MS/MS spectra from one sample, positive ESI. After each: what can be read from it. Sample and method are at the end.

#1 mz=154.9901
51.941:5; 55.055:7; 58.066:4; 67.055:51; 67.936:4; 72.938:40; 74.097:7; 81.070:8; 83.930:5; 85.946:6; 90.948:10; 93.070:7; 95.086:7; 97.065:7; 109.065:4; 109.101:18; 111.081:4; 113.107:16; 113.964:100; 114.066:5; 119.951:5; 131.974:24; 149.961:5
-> Probably not a sample metabolite as such: iron adduct ion, FeC4H7N2O+. RT 4.9 min.

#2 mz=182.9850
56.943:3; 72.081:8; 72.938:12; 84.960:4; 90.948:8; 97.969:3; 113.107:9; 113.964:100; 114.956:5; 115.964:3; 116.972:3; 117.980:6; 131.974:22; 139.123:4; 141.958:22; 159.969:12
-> Reads as inorganic or metal-containing ion. RT 5.1 min.

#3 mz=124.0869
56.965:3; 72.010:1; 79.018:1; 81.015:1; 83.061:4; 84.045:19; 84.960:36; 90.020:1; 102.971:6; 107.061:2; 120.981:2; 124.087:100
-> Ion formula probably C6H10N3+. A better scan would help confirm this. RT 4.8 min.

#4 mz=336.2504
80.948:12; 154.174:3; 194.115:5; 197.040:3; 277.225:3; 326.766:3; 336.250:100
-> Ion formula probably C18H35NNaO3+. A better scan would help confirm this. RT 4.9 min.

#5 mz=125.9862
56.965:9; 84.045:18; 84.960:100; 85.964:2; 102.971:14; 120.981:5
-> Probably not a sample metabolite as such: calcium adduct ion, CaC3H4NO2+. RT 4.8 min.

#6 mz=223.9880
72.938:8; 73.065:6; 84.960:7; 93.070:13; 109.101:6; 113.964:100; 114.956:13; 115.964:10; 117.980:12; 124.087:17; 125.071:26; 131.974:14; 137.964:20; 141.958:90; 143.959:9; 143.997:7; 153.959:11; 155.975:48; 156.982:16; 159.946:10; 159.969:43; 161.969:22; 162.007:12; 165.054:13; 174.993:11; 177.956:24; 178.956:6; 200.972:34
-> Reads as inorganic or metal-containing ion. RT 5.1 min.

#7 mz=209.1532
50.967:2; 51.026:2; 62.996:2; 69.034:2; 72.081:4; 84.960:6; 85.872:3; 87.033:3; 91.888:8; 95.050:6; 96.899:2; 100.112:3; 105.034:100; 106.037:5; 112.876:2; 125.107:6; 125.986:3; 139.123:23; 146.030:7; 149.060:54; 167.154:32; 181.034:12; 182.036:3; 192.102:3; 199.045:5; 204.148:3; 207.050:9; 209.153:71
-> Composition C13H21O2+; not identified further. A better scan would help confirm this. RT 5.0 min.

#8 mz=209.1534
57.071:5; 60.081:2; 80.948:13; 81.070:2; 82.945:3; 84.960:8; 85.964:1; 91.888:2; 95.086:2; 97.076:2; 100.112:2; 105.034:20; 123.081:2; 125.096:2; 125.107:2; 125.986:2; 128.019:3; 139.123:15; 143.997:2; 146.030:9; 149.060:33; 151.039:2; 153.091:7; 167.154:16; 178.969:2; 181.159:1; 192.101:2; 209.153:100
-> Ion formula probably C13H21O2+. A better scan would help confirm this. RT 4.7 min.

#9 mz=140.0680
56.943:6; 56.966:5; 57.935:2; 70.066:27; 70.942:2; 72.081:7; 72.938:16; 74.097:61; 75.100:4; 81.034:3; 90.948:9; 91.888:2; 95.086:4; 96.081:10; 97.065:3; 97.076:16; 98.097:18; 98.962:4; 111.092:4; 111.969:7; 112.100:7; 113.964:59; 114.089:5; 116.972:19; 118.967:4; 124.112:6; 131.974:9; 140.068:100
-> No confident formula. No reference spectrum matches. RT 4.9 min.

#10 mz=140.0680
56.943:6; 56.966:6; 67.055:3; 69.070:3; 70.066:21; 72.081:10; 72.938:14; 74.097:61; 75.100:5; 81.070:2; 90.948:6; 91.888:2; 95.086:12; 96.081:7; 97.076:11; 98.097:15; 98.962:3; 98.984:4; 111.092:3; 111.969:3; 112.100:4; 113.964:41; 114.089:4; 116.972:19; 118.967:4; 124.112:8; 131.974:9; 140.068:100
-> Ion formula probably C5H11NNaO2+. Possibly formed in the source. RT 5.3 min.

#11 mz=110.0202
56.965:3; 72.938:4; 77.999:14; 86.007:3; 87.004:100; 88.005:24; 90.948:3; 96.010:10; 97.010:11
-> Probably not a sample metabolite as such: magnesium adduct ion, MgC2H4N3O+. RT 5.0 min.

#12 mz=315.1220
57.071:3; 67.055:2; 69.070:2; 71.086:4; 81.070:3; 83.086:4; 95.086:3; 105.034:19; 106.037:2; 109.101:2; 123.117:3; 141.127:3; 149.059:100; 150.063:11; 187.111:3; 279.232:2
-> [M+H]+ of C18H18O5, probably Diethylene glycol dibenzoate, O=C(OCCOCCOC(=O)c1ccccc1)c1ccccc1. RT 5.2 min.
Candidates for C18H18O5 [M+H]+, with the chance of each: Diethylene glycol dibenzoate, O=C(OCCOCCOC(=O)c1ccccc1)c1ccccc1, p=0.81; none of these, p=0.19
Fragment ions: m/z 71.086 C5H11+; m/z 83.086 C6H11+; m/z 105.034 C7H5O+ benzoyl; m/z 149.059 C9H9O2+

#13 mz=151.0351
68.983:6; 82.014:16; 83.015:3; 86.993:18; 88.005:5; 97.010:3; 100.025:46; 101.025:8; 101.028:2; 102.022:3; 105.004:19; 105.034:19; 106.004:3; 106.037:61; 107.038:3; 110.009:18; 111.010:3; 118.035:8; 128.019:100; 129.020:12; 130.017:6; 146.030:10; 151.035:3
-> Probably not a sample metabolite as such: magnesium adduct ion, MgC5H7N2O2+. RT 5.0 min.

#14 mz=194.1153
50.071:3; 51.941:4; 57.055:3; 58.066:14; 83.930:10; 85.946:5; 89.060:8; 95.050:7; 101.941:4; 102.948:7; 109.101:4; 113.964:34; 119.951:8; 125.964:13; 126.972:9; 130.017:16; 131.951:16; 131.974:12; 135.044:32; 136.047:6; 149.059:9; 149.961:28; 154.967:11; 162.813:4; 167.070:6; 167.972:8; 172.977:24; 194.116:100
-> Reads as inorganic or metal-containing ion. A better scan would help confirm this. RT 5.1 min.

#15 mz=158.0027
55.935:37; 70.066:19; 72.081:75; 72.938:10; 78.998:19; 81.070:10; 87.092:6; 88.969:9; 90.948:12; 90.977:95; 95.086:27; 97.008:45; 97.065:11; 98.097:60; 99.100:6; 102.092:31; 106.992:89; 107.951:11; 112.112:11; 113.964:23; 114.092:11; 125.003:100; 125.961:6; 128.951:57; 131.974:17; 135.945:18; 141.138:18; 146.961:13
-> No confident formula. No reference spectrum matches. RT 5.0 min.

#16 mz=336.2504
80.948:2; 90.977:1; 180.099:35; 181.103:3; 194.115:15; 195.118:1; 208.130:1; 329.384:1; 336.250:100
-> Ion formula probably C18H35NNaO3+. A better scan would help confirm this. RT 4.7 min.
Candidates for C18H35NO3 [M+Na]+, with the chance of each: N-palmitoylglycine, CCCCCCCCCCCCCCCC(=O)NCC(=O)O, p=0.33; 9-(nonanoylamino)nonanoic Acid, CCCCCCCCC(=O)NCCCCCCCCC(=O)O, p=0.04; none of these, p=0.63
Fragment ions: m/z 180.099 C8H15NNaO2+; m/z 194.115 C9H17NNaO2+; m/z 336.250 precursor

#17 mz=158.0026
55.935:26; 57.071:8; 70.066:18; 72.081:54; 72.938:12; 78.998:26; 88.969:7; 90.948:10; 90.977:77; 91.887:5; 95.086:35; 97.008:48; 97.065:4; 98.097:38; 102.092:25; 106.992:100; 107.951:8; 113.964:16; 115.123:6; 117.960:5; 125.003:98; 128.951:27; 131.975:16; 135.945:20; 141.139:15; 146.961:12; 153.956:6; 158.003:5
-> No confident formula. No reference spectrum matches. RT 4.8 min.

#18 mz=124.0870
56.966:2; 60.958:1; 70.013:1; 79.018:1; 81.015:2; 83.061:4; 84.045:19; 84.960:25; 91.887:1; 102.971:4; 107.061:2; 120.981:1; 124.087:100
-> Ion formula probably C6H10N3+. A better scan would help confirm this. RT 5.1 min.

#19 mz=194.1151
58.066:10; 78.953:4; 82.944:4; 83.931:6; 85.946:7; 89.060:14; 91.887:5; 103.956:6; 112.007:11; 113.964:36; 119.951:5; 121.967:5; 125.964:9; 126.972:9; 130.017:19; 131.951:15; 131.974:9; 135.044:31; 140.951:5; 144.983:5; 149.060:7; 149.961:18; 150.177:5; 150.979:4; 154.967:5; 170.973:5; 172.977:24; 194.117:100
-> Reads as inorganic or metal-containing ion. A better scan would help confirm this. RT 4.7 min.

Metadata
Species: Homo sapiens
MS platform: Q Exactive
Study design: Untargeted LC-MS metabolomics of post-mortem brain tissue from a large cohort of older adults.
Material: brain tissue
Dataset: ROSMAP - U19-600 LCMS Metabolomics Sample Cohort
